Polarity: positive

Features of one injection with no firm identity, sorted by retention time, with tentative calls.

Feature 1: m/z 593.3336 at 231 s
	271.1435|3
	285.1595|6 [C17H21N2O2+]
	343.1656|41 [C19H23N2O4+]
	344.1729|100 [C19H24N2O4+•]
	345.1759|9
	468.2496|13 [C26H34N3O5+]
	469.2547|9
	593.3346|26 [precursor]
Call: Likely formula C33H44N4O6 ([M+H]+, ion C33H45N4O6+). Likely class: Tetrapyrroles and derivatives. Estimated probability 0.74.
Ranked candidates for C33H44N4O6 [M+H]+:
CCC1=C(C)C(Cc2[nH]c(C=C3N=C(CC4NC(=O)C(C)C4CC)C(C)=C3CCC(=O)O)c(CCC(=O)O)c2C)NC1=O (in silico) 16%
none of these 84%

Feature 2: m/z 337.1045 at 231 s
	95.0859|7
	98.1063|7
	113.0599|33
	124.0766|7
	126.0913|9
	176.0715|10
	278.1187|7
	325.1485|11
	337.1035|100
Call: The ion is C18H18NaO5+. This ion alone may not settle the call.

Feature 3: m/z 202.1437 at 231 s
	114.1278|100 [C7H16N+ loss of C3H4O3]
	115.1312|3
	156.1385|14 [C9H18NO+ loss of CH2O2]
	160.1333|16 [C8H18NO2+ loss of C2H2O]
Call: [M+H]+ of C10H19NO3, probably N-Acetylaminooctanoic acid, CCCCCCC(NC(C)=O)C(=O)O. Estimated probability 0.73.
Ranked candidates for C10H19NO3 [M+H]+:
N-Acetylaminooctanoic acid, CCCCCCC(NC(C)=O)C(=O)O 73%
none of these 27%

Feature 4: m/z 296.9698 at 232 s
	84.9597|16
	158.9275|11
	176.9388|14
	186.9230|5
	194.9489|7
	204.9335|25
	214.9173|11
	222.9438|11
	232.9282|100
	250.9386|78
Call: Likely inorganic or metal-containing ion. Estimated probability 0.80.

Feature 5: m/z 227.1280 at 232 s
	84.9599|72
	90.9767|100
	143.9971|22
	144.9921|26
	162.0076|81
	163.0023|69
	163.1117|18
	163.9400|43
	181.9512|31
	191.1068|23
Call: The ion is C12H19O4+. A better scan would help confirm this. Some main peaks are unassigned, so the spectrum may be mixed.

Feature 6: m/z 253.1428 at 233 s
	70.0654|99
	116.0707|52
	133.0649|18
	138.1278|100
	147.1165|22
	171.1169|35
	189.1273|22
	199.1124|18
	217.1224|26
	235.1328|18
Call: Precursor loses H2O to 235.1328, 2 H2O to 217.1224, 3 H2O to 199.1124, CH2O2 + H2O to 189.1273. By mass alone: 147.1165 C11H15+, 116.0707 C5H10NO2+, 70.0654 C4H8N+. Often a marker: 70.0654 (proline immonium); isomers are possible.

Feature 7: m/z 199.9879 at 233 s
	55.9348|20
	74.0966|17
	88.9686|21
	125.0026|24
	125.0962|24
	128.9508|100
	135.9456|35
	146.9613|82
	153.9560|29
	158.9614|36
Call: Likely inorganic or metal-containing ion. Estimated probability 0.80.

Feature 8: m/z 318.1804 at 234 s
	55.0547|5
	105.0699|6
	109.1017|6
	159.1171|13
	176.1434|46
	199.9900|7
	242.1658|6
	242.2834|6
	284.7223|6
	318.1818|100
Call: Formula candidates: C17H24N3O3+ (67% of fragment height). By mass alone: 159.1171 C12H15+, 109.1017 C8H13+, 105.0699 C8H9+, 55.0547 C4H7+.

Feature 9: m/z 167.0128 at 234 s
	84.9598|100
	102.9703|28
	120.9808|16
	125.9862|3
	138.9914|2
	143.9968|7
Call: Likely inorganic or metal-containing ion. Estimated probability 0.80.

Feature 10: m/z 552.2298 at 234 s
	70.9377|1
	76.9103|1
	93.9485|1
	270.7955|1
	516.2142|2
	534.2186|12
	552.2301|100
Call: Formula candidates: C23H38NO14+ (38% of fragment height). Precursor loses H2O to 534.2186.

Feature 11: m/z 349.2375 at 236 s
	97.0648|33 [C6H9O+]
	121.0648|50 [C8H9O+]
	123.0803|23 [C8H11O+]
	133.1012|19 [C10H13+]
	135.1166|18 [C10H15+]
	173.1325|19 [C13H17+]
	269.1895|31 [C19H25O+ loss of C2H8O3]
	295.2052|36 [C21H27O+ loss of 3 H2O]
	313.2157|26 [C21H29O2+ loss of 2 H2O]
	349.2374|100 [precursor]
Call: [M+H]+ of C21H32O4; best candidate, uncertain: 20beta-dihydrocorticosterone, CC12CCC(=O)C=C1CCC1C2C(O)CC2(C)C(C(O)CO)CCC12. Likely class: Steroids and steroid derivatives. Estimated probability 0.53.
Ranked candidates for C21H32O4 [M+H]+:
20beta-dihydrocorticosterone, CC12CCC(=O)C=C1CCC1C2C(O)CC2(C)C(C(O)CO)CCC12 53%
CC12CCC3C(CCC4=CC(=O)CC(O)C43C)C1CCC2C(O)CO 5%
none of these 42%

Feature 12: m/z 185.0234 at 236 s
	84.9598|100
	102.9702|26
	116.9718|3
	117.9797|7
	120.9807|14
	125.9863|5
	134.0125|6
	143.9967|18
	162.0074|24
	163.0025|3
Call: Reads as calcium adduct ion (CaC5H9N2O3+). Estimated probability 0.93.

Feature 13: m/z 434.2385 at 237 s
	135.0805|12 [C9H11O+]
	181.0859|100 [C10H13O3+]
	182.0899|4
	237.1487|43 [C14H21O3+]
	238.1527|2
Call: Likely formula C20H32O9 ([M+NH4]+, ion C20H36NO9+). Estimated probability 0.74.

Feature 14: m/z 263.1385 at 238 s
	56.0501|3
	84.0809|56 [C5H10N+]
	85.0649|11 [C5H9O+]
	90.9768|3
	118.0650|2
	119.0491|100 [C8H7O+]
	120.0526|3
	127.0868|4
	136.0757|21 [C8H10NO+]
	140.9228|2
Call: Tentative composition C14H19N2O3+. This spectrum alone may not be enough to confirm it. Estimated probability 0.68.

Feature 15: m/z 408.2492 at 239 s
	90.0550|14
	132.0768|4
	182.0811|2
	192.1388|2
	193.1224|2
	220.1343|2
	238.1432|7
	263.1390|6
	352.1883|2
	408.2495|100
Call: Formula candidates: C21H34N3O5+ (70% of fragment height). By mass alone: 90.0550 C3H8NO2+.

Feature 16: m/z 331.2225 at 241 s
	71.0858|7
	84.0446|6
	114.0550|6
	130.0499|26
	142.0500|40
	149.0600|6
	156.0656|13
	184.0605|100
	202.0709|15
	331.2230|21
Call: Likely formula C16H30N2O5 ([M+H]+, ion C16H31N2O5+).

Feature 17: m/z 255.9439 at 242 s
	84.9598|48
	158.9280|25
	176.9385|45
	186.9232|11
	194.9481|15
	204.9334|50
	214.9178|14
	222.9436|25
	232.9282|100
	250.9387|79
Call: Likely inorganic or metal-containing ion. Estimated probability 0.80.

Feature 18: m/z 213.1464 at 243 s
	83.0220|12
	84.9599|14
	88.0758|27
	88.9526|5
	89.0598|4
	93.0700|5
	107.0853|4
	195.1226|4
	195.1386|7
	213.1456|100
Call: By mass alone: 107.0853 C8H11+, 89.0598 C4H9O2+. Often a marker: 89.0598 (polyethylene glycol unit); isomers are possible.

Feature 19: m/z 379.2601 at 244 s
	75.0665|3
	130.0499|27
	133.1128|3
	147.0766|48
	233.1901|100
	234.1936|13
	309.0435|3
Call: Formula candidates: C21H35N2O4+ (83% of fragment height). By mass alone: 147.0766 C5H11N2O3+, 130.0499 C5H8NO3+.

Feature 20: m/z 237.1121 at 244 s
	135.0804|35 [C9H11O+]
	149.0965|9 [C10H13O+ loss of C3H4O3]
	177.0912|13 [C11H13O2+ loss of C2H4O2]
	179.1067|4 [C11H15O2+ loss of C2H2O2]
	190.9532|4
	193.0861|4
	195.1016|100 [C11H15O3+ loss of C2H2O]
	196.1052|4
	213.9232|13
	237.1117|8 [precursor]
Call: Likely formula C13H16O4 ([M+H]+, ion C13H17O4+). Estimated probability 0.86.

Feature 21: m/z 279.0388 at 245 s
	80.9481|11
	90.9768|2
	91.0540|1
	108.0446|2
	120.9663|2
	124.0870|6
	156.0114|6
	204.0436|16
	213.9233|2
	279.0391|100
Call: By mass alone: 124.0870 C6H10N3+, 108.0446 C6H6NO+.

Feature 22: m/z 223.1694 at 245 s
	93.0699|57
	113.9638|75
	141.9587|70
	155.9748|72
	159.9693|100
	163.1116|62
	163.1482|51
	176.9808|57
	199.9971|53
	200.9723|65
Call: The ion is C14H23O2+. A better scan would help confirm this. Some main peaks are unassigned, so the spectrum may be mixed.

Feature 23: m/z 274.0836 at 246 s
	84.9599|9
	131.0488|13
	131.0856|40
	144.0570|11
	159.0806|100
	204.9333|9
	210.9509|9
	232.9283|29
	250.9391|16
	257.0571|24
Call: Formula candidates: C11H17NO5P+ (50% of fragment height). Under C11H17NO5P+: fragments: 257.0571 C11H14O5P+, 131.0856 C10H11+, 131.0488 C9H7O+. Precursor loses NH3 to 257.0571.

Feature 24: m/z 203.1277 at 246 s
	55.0547|34 [C4H7+]
	60.0449|35
	83.0857|97 [C6H11+]
	97.1012|99 [C7H13+]
	107.0855|38 [C8H11+ loss of C2H8O4]
	111.0805|50 [C7H11O+ loss of C3H8O3]
	125.0961|100 [C8H13O+ loss of C2H6O3]
	139.0752|27 [C8H11O2+ loss of C2H8O2]
	157.0863|28 [C8H13O3+ loss of C2H6O]
	203.1277|42 [precursor]
Call: Tentatively Sebacic acid, O=C(O)CCCCCCCCC(=O)O or a related isomer (C10H18O4, [M+H]+). Estimated probability 0.67.
Ranked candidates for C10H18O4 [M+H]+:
COC(=O)CCCCCCCC(=O)O 30%
Sebacic acid, O=C(O)CCCCCCCCC(=O)O 25%
none of these 45%

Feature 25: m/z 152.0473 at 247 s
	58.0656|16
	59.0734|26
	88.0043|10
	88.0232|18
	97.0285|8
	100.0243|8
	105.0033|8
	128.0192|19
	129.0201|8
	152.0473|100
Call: Tentative composition C6H11KNO+. This ion alone may not settle the call.

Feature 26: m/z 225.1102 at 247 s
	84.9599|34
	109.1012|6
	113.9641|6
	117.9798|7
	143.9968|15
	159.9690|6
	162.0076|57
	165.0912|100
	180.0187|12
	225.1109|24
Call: The ion is C10H18NaO4+. This ion alone may not settle the call.

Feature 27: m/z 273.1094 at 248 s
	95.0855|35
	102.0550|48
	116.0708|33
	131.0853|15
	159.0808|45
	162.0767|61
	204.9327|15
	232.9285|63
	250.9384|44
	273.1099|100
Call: Likely inorganic or metal-containing ion. A better scan would help confirm this. Estimated probability 0.78.

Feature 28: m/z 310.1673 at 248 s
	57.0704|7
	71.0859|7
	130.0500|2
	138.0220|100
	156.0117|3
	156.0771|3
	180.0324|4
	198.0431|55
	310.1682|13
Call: Formula candidates: C13H28NO5S+ (92% of fragment height). By mass alone: 71.0859 C5H11+, 57.0704 C4H9+.

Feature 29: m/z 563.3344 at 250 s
	126.0219|23 [C2H8NO3S+]
	208.0641|5 [C7H14NO4S+]
	209.1321|10
	227.1434|10 [C16H19O+]
	319.2428|18 [C24H31+]
	337.2528|35
	462.2672|100 [C26H40NO4S+]
	463.2693|22
	480.2776|26 [C26H42NO5S+ loss of CH9NO3]
	498.2888|15 [C26H44NO6S+ loss of CH7NO2]
Call: Likely formula C27H47NO8S ([M+NH4]+, ion C27H51N2O8S+). Likely class: Steroids and steroid derivatives. Estimated probability 0.82.
Ranked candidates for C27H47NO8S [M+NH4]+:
CC(CCC(=O)NCCS(=O)(=O)O)C1CCC2C3C(O)CC4CC(OCO)CCC4(C)C3CC(O)C12C (in silico) 11%
CC(CCC(=O)NCCS(=O)(=O)O)C1CCC2C3C(OCO)CC4CC(O)CCC4(C)C3CC(O)C12C (in silico) 3%
none of these 86%

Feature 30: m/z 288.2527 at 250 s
	81.0702|12 [C6H9+]
	90.9767|58
	97.1012|13 [C7H13+]
	196.0631|13
	220.9344|18
	252.2325|70 [C16H30NO+ loss of 2 H2O]
	256.0307|13
	270.2422|100 [C16H32NO2+ loss of H2O]
	271.0536|54
	288.2525|64 [precursor]
Call: Likely formula C16H33NO3 ([M+H]+, ion C16H34NO3+). A better scan would help confirm this. Estimated probability 0.84.
